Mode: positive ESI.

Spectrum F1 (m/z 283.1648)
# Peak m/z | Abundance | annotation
87.045 | 3 | 
89.060 | 23 | 
103.040 | 13 | C4H7O3+
103.076 | 30 | C5H11O2+
106.067 | 7 | C7H8N+
117.056 | 3 | 
117.092 | 7 | C6H13O2+
123.093 | 9 | C7H11N2+
124.077 | 3 | 
133.086 | 15 | 
147.102 | 17 | C7H15O3+
149.071 | 100 | C8H9N2O+
150.076 | 4 | 
151.088 | 7 | C8H11N2O+
163.125 | 4 | C10H15N2+
167.081 | 50 | C8H11N2O2+
174.000 | 3 | 
207.113 | 35 | C11H15N2O2+ (loss of C3H8O2)
208.118 | 3 | 
237.139 | 3 | 
239.152 | 7 | 
283.164 | 16 | precursor
Assignment: Tentative composition C14H23N2O4+. It comes off at 111 s.

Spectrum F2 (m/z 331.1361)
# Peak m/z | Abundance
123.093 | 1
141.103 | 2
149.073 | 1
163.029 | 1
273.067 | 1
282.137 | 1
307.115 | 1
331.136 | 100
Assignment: Tentative composition C13H24NaO8+. This ion alone may not settle the call. It comes off at 110 s.

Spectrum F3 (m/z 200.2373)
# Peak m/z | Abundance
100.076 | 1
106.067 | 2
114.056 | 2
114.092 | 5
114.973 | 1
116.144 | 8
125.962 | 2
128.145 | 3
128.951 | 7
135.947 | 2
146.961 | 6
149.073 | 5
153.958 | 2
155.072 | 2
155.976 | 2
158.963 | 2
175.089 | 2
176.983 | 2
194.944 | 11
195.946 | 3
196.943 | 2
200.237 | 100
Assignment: Tentative composition C13H30N+. This scan alone may not settle the call. It comes off at 108 s.

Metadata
Organism: Homo sapiens
Mass spectrometer: Q Exactive
Study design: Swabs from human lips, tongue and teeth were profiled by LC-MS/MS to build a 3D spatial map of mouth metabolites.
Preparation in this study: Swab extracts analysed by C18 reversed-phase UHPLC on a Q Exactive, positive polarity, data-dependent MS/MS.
Material: mouth swab
Method: C18 RP-UHPLC, Q Exactive, positive mode
Dataset: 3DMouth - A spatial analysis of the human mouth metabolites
